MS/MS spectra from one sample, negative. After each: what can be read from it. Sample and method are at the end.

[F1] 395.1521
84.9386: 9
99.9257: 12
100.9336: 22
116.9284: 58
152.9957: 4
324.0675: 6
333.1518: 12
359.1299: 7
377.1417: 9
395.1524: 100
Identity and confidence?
Mass differences fit H2O to 377.1417, 2 H2O to 359.1299. No formula scored well. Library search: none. Retention time: 6.0 min. CE 30.

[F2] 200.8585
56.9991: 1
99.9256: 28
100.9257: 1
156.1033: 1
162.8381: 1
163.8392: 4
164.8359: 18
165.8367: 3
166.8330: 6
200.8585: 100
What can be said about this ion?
Likely inorganic or metal-containing ion. Retention time: 6.0 min. CE 30.

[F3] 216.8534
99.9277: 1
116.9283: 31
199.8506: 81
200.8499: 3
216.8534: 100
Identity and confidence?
Likely inorganic or metal-containing ion. Retention time: 6.1 min. CE 30.

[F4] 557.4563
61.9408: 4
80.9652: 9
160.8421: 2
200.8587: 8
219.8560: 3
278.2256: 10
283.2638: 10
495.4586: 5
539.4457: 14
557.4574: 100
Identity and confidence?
The ion is C36H61O4-. Retention time: 6.1 min. CE 30.

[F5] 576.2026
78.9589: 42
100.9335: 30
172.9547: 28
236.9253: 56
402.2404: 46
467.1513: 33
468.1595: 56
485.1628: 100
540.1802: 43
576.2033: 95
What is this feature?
No formula scored well. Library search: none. Retention time: 6.0 min. CE 30.

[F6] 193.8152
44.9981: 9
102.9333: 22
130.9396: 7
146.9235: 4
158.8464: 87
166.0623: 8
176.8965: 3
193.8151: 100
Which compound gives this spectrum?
Likely inorganic or metal-containing ion. Retention time: 6.1 min. CE 30.

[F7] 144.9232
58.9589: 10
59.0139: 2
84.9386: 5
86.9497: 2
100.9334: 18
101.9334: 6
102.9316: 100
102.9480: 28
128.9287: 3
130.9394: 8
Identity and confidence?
Likely inorganic or metal-containing ion. Retention time: 6.0 min. CE 30.

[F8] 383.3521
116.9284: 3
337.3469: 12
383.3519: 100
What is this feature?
The ion is C24H47O3-. This scan alone may not settle the call. Retention time: 6.1 min. CE 30.
Peak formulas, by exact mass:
  383.3519: precursor
  337.3469: C23H45O- (CH2O2 lost)

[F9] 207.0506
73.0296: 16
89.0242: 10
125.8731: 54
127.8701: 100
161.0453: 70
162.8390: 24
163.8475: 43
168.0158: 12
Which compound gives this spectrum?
The ion is C7H11O7-. Much of the strong signal is not assigned to this ion. Retention time: 6.1 min. CE 30.

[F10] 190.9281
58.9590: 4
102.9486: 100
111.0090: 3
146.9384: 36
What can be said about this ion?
Likely inorganic or metal-containing ion. Retention time: 6.0 min. CE 30.

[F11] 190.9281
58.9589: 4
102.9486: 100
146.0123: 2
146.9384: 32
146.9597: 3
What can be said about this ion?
Likely inorganic or metal-containing ion. Retention time: 6.1 min. CE 30.

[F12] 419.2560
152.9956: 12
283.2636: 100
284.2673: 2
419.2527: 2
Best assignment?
Tentatively CPA(18:0/0:0), CCCCCCCCCCCCCCCCCC(=O)OCC1COP(=O)(O)O1 or a related isomer (C21H41O6P, [M-H]-). Likely class: Glycerophospholipids. Retention time: 6.0 min. CE 30.
Peak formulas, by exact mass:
  419.2527: precursor
  283.2636: C18H35O2- (C3H5O4P lost)
  152.9956: C3H6O5P-
Candidates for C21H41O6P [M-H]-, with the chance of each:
  59% CPA(18:0/0:0), CCCCCCCCCCCCCCCCCC(=O)OCC1COP(=O)(O)O1
  41% none of these

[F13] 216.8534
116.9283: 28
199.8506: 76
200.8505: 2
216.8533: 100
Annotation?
Likely inorganic or metal-containing ion. Retention time: 6.0 min. CE 30.

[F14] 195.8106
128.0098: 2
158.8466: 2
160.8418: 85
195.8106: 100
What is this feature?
Likely inorganic or metal-containing ion. This scan alone may not settle the call. Retention time: 6.1 min. CE 30.

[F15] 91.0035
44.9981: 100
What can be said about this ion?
The ion is C2H3O4-. This scan alone may not settle the call. Retention time: 6.1 min. CE 30.
Peak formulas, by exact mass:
  44.9981: CHO2- (CH2O2 lost)

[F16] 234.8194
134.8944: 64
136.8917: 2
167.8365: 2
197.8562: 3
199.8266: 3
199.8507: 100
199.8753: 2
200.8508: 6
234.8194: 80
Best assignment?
Likely inorganic or metal-containing ion. Retention time: 6.1 min. CE 30.

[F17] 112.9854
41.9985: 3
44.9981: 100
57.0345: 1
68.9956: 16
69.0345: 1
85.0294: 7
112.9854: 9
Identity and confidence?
Best ion formula, uncertain: C2F3O2-. Much of the strong signal is not assigned to this ion. Retention time: 6.1 min. CE 30.

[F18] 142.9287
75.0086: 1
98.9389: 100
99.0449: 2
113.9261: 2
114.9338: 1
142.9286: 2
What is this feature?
Likely inorganic or metal-containing ion. Retention time: 6.1 min. CE 30.

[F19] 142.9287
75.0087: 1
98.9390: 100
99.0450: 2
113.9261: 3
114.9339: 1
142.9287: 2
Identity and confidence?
Likely inorganic or metal-containing ion. Retention time: 6.0 min. CE 30.

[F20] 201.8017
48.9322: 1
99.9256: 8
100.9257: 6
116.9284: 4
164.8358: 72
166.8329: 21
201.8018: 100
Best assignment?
Likely inorganic or metal-containing ion. Retention time: 6.1 min. CE 30.

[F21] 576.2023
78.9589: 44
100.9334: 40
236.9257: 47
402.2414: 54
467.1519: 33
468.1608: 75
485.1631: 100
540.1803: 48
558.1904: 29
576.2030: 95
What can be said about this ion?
Mass differences fit 2 H2O to 540.1803. No formula scored well. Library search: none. Retention time: 6.1 min. CE 30.

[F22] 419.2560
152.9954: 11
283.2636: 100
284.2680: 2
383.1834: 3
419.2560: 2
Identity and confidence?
Tentatively CPA(18:0/0:0), CCCCCCCCCCCCCCCCCC(=O)OCC1COP(=O)(O)O1 or a related isomer (C21H41O6P, [M-H]-). Likely class: Glycerophospholipids. Retention time: 6.1 min. CE 30.
Peak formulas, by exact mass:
  419.2560: precursor
  283.2636: C18H35O2- (C3H5O4P lost)
  152.9954: C3H6O5P-
Candidates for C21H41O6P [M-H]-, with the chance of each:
  59% CPA(18:0/0:0), CCCCCCCCCCCCCCCCCC(=O)OCC1COP(=O)(O)O1
  41% none of these

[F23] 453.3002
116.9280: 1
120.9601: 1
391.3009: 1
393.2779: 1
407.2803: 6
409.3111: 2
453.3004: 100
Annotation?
Best ion formula, uncertain: C29H41O4-. Retention time: 6.1 min. CE 30.

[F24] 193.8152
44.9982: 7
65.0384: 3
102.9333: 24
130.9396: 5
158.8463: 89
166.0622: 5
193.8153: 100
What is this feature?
Likely inorganic or metal-containing ion. Retention time: 6.1 min. CE 30.

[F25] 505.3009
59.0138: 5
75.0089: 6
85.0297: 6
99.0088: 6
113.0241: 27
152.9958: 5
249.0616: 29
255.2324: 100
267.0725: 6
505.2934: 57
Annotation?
Low-mass fragments fit 113.0241 C5H5O3-, 99.0088 C4H3O3-, 85.0297 C4H5O2-, 75.0089 C2H3O3-. Possible markers: 113.0241 (hexuronic acid or hexose fragment). No formula scored well. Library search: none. Retention time: 6.0 min. CE 30.

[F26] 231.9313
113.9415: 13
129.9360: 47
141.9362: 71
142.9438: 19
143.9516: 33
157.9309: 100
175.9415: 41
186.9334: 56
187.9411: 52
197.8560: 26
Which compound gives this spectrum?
Likely inorganic or metal-containing ion. Retention time: 6.0 min. CE 30.

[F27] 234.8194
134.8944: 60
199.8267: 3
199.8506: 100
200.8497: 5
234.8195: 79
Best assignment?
Likely inorganic or metal-containing ion. Retention time: 6.0 min. CE 30.

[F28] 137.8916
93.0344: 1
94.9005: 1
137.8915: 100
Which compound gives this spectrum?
Likely inorganic or metal-containing ion. This scan alone may not settle the call. Retention time: 6.0 min. CE 30.

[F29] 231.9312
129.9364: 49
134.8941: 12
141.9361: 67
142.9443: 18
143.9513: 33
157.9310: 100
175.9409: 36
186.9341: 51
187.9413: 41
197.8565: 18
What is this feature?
Likely inorganic or metal-containing ion. Retention time: 6.1 min. CE 30.

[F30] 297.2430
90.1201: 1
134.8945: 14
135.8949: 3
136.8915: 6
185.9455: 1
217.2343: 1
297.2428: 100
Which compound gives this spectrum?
The ion is C18H33O3-. Retention time: 6.0 min. CE 30.

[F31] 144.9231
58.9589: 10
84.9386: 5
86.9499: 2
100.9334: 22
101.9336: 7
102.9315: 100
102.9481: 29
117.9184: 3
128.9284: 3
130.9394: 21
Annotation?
Likely inorganic or metal-containing ion. Retention time: 6.1 min. CE 30.

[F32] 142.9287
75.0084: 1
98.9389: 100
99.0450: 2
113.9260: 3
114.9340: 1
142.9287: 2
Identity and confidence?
Likely inorganic or metal-containing ion. Retention time: 6.1 min. CE 30.

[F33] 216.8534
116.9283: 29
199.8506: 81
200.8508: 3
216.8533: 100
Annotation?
Likely inorganic or metal-containing ion. Retention time: 6.0 min. CE 30.

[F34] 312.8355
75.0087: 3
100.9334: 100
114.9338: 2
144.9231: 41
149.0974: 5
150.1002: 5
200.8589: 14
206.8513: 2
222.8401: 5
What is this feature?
Likely inorganic or metal-containing ion. Retention time: 6.1 min. CE 30.

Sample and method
Sample origin: Mus musculus
Mass spectrometer: Thermo Orbitrap Exploris 120
Dose: 24 mg/kg
Strain: C57BL/6J
Material: ileal contents
Extract: 80% methanol-water
Treatment: sodium fluoride (gavage)
Time: 8 weeks
Project: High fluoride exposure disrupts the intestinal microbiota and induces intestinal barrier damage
